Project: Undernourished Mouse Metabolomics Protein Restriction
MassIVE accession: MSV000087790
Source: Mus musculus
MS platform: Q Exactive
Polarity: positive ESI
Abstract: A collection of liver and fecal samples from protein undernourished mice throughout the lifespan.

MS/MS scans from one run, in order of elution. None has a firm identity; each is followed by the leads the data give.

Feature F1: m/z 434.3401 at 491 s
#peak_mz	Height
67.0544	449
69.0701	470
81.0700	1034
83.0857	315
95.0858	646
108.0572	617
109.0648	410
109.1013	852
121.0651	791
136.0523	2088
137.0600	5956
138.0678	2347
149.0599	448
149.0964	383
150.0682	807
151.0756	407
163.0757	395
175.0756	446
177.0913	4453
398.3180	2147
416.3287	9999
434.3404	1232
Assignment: Neutral losses: H2O to 416.3287, 2 H2O to 398.3180. Tentative formulas, best first: C25H44N3O3+ 0.58. The first would be C25H43N3O3 as [M+H]+. Under C25H44N3O3+: main product ions: 416.3287 C25H42N3O2+, 398.3180 C25H40N3O+, 177.0913 C11H13O2+, 175.0756 C11H11O2+, 151.0756 C9H11O2+, 149.0599 C9H9O2+, 137.0600 C8H9O2+, 121.0651 C8H9O+, 109.1013 C8H13+, 109.0648 C7H9O+, 95.0858 C7H11+, 81.0700 C6H9+, 69.0701 C5H9+, 67.0544 C5H7+.

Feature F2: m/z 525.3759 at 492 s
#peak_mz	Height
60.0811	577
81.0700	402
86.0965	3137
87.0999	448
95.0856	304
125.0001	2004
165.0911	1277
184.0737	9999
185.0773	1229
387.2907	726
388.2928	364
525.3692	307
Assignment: Composition C26H55NO7P+; not identified further. The selected precursor is its M+1 isotope peak. Confidence 0.90.

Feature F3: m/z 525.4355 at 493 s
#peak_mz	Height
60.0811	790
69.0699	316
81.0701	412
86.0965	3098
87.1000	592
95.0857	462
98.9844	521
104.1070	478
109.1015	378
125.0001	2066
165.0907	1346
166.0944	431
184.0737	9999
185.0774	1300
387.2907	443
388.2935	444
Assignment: Small ions: 86.0965 C5H12N+, 60.0811 C3H10N+.
